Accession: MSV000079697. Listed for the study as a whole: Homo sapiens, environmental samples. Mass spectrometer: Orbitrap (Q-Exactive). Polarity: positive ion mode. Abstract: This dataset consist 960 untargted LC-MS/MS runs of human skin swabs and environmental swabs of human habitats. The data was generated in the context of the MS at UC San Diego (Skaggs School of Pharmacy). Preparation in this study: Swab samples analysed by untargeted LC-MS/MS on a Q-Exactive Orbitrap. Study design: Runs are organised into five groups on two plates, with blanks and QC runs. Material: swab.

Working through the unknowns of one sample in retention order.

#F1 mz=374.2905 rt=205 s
m/z 83.0861 11 "C6H11+"; 85.0653 12 "C5H9O+"; 89.0602 10; 95.0496 13 "C6H7O+"; 95.0858 11 "C7H11+"; 99.0444 16 "C5H7O2+"; 105.0703 15 "C8H9+"; 107.0858 26 "C8H11+"; 109.1014 13 "C8H13+"; 123.0806 16 "C8H11O+"; 125.0961 29; 127.1118 25 "C8H15O+"; 153.0909 12 "C9H13O2+"; 155.1065 28 "C9H15O2+"; 165.1275 10 "C11H17O+"; 169.1224 19 "C10H17O2+"; 175.1481 21 "C13H19+ (loss of C7H21NO5)"; 189.1299 19; 193.1587 50 "C13H21O+ (loss of C7H19NO4)"; 211.1691 82 "C13H23O2+ (loss of C7H17NO3)"; 212.1724 15; 257.1899 11 "C18H25O+ (loss of C2H15NO4)"; 275.2003 28 "C18H27O2+ (loss of C2H13NO3)"; 293.2107 72 "C18H29O3+ (loss of C2H11NO2)"; 294.2141 20; 311.2212 100 "C18H31O4+ (loss of C2H9NO)"; 312.2246 27; 374.2899 21 "C20H40NO5+ precursor"
Assignment: Tentative composition C20H40NO5+. A better scan would help confirm this.

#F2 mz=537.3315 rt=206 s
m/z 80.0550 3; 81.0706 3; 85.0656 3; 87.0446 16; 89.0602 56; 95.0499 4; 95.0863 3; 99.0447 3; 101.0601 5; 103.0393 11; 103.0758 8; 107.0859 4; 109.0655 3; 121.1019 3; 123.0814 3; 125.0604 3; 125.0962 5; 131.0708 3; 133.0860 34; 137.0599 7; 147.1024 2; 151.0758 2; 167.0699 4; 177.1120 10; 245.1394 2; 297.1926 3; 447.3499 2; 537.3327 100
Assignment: Low-mass fragments fit 131.0708 C6H11O3+, 123.0814 C8H11O+, 121.1019 C9H13+, 107.0859 C8H11+, 103.0758 C5H11O2+, 103.0393 C4H7O3+, 101.0601 C5H9O2+, 99.0447 C5H7O2+, 95.0499 C6H7O+, 89.0602 C4H9O2+, 87.0446 C4H7O2+, 85.0656 C5H9O+, 81.0706 C6H9+. Possible markers: 89.0602 (polyethylene glycol unit). Formula: undetermined. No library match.

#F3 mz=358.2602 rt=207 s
m/z 81.0705 18 "C6H9+"; 83.0498 15 "C5H7O+"; 83.0862 14 "C6H11+"; 93.0702 17 "C7H9+"; 95.0497 25 "C6H7O+"; 95.0860 24 "C7H11+"; 97.0652 14 "C6H9O+"; 99.0444 23 "C5H7O2+"; 107.0858 20 "C8H11+"; 109.0651 17 "C7H9O+"; 109.1014 15 "C8H13+"; 111.0808 14 "C7H11O+"; 121.1014 15 "C9H13+"; 123.0806 22 "C8H11O+"; 125.0598 16 "C7H9O2+"; 125.0962 22; 127.1121 17 "C8H15O+"; 137.0597 28 "C8H9O2+"; 153.0910 15 "C9H13O2+"; 155.1067 19 "C9H15O2+"; 209.1170 100; 210.1205 17; 240.1703 17; 256.2265 15 "C15H30NO2+ (loss of C4H6O3)"; 277.1800 18 "C17H25O3+ (loss of C2H11NO2)"; 295.1901 88 "C17H27O4+ (loss of C2H9NO)"; 296.1939 23; 358.2579 16 "C19H36NO5+ precursor"
Assignment: Tentative composition C19H36NO5+. A better scan would help confirm this.

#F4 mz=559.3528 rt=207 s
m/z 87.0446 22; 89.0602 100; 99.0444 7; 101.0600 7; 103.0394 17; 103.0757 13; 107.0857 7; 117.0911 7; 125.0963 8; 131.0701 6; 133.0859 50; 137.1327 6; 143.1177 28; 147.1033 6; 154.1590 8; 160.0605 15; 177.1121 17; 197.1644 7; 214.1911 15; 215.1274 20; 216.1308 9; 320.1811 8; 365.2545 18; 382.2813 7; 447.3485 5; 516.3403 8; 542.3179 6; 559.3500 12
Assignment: Low-mass fragments fit 154.1590 C10H20N+, 137.1327 C10H17+, 117.0911 C6H13O2+, 107.0857 C8H11+, 103.0757 C5H11O2+, 103.0394 C4H7O3+, 101.0600 C5H9O2+, 99.0444 C5H7O2+, 89.0602 C4H9O2+, 87.0446 C4H7O2+. Possible markers: 89.0602 (polyethylene glycol unit). Formula: undetermined. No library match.

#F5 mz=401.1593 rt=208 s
m/z 81.0705 11 "C6H9+"; 83.0861 9 "C6H11+"; 89.0601 11 "C4H9O2+"; 93.0703 9 "C7H9+"; 95.0859 13 "C7H11+"; 99.0444 13 "C5H7O2+"; 107.0494 15 "C7H7O+"; 111.0806 9 "C7H11O+"; 114.0915 11; 123.0442 9 "C7H7O2+"; 123.0806 9 "C8H11O+"; 125.0963 12; 157.0995 11; 167.0702 56 "C9H11O3+"; 205.0858 14 "C12H13O3+ (loss of C10H12O4)"; 217.0858 25 "C13H13O3+ (loss of C9H12O4)"; 247.1000 10; 291.1014 11 "C19H15O3+ (loss of C3H10O4)"; 315.0858 40 "C17H15O6+ (loss of C5H10O)"; 316.0894 9; 329.1929 100; 330.1094 47 "C18H18O6+•"; 330.1960 20; 331.1145 18; 331.2088 20; 351.1226 12 "C21H19O5+ (loss of CH6O2)"; 383.1488 30 "C22H23O6+ (loss of H2O)"; 401.1644 13 "C22H25O7+ precursor"
Assignment: Ion formula C22H25O7+; adduct and structure open. A better scan would help confirm this.
Structure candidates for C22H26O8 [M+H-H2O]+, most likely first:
  syringaresinol, COc1cc(C2OCC3C(c4cc(OC)c(O)c(OC)c4)OCC23)cc(OC)c1O, p=0.30
  other, p=0.70

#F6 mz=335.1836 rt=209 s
m/z 81.0704 5 "C6H9+"; 83.0861 9 "C6H11+"; 85.0654 5 "C5H9O+"; 87.0445 6 "C4H7O2+"; 93.0703 5 "C7H9+"; 95.0495 4 "C6H7O+"; 95.0860 7 "C7H11+"; 99.0444 6 "C5H7O2+"; 101.0601 5 "C5H9O2+"; 107.0860 8 "C8H11+"; 109.0651 6 "C7H9O+"; 109.1014 4 "C8H13+"; 111.0443 8 "C6H7O2+"; 111.0807 4 "C7H11O+"; 119.0857 5 "C9H11+"; 121.0649 4 "C8H9O+"; 121.1013 5 "C9H13+"; 123.0806 9 "C8H11O+"; 125.0962 11; 129.0547 4 "C6H9O3+"; 133.1012 5; 135.0805 5 "C9H11O+"; 137.1324 4 "C10H17+ (loss of C7H11NaO5)"; 147.1185 4; 149.0961 4 "C10H13O+ (loss of C7H15NaO4)"; 151.1118 4 "C10H15O+ (loss of C7H13NaO4)"; 319.1947 4; 335.1827 100 "C17H28NaO5+ precursor"
Assignment: Likely formula C17H28O5 ([M+Na]+, ion C17H28NaO5+). A better scan would help confirm this.

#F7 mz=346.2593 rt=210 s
m/z 76.0400 38 "C2H6NO2+"; 81.0705 38 "C6H9+"; 85.0289 28 "C4H5O2+"; 93.0703 30 "C7H9+"; 95.0860 43 "C7H11+"; 97.0652 39 "C6H9O+"; 99.0445 39 "C5H7O2+"; 107.0858 28 "C8H11+"; 109.0652 30 "C7H9O+"; 109.1016 29 "C8H13+"; 119.0858 21 "C9H11+"; 123.0805 46 "C8H11O+"; 125.0962 100; 127.1121 33 "C8H15O+"; 133.1014 23; 135.0804 25 "C9H11O+"; 141.0910 41 "C8H13O2+"; 149.0963 29 "C10H13O+ (loss of C8H23NO4)"; 151.1114 26 "C10H15O+ (loss of C8H21NO4)"; 153.0910 22 "C9H13O2+ (loss of C9H23NO3)"; 155.1066 39 "C9H15O2+ (loss of C9H21NO3)"; 163.1117 30 "C11H15O+ (loss of C7H21NO4)"; 201.1116 39 "C10H17O4+ (loss of C8H19NO)"; 230.1390 55 "C11H20NO4+ (loss of C7H16O)"; 275.2002 31 "C18H27O2+ (loss of H9NO3)"; 287.2019 26; 293.2107 58 "C18H29O3+ (loss of 2 H2O + NH3)"; 311.2268 61
Assignment: Likely formula C18H35NO5 ([M+H]+, ion C18H36NO5+). Class: Carboxylic acids and derivatives. A better scan would help confirm this.

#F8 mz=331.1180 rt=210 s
m/z 81.0704 13 "C6H9+"; 83.0862 14 "C6H11+"; 93.0705 13 "C7H9+"; 95.0496 11 "C6H7O+"; 95.0859 12 "C7H11+"; 99.0445 15 "C5H7O2+"; 107.0859 13 "C8H11+"; 109.0650 11 "C7H9O+"; 109.1014 11 "C8H13+"; 123.0806 14 "C8H11O+"; 133.1013 13; 135.0805 11 "C9H11O+ (loss of C9H8O5)"; 137.0598 51 "C8H9O2+ (loss of C10H10O4)"; 149.0598 14 "C9H9O2+ (loss of C9H10O4)"; 151.0753 12 "C9H11O2+ (loss of C9H8O4)"; 151.1118 18 "C10H15O+ (loss of C8H4O5)"; 167.0704 47 "C9H11O3+ (loss of C9H8O3)"; 169.1222 16; 175.1139 14; 183.0830 11; 209.1168 29; 211.0754 18 "C14H11O2+ (loss of C4H8O4)"; 233.1533 18; 251.1638 37; 288.0993 14 "C16H16O5+•"; 295.1909 17; 299.0910 16 "C17H15O5+ (loss of CH4O)"; 331.1172 100 "C18H19O6+ precursor"
Assignment: Ion formula C18H19O6+; adduct and structure open. A better scan would help confirm this.
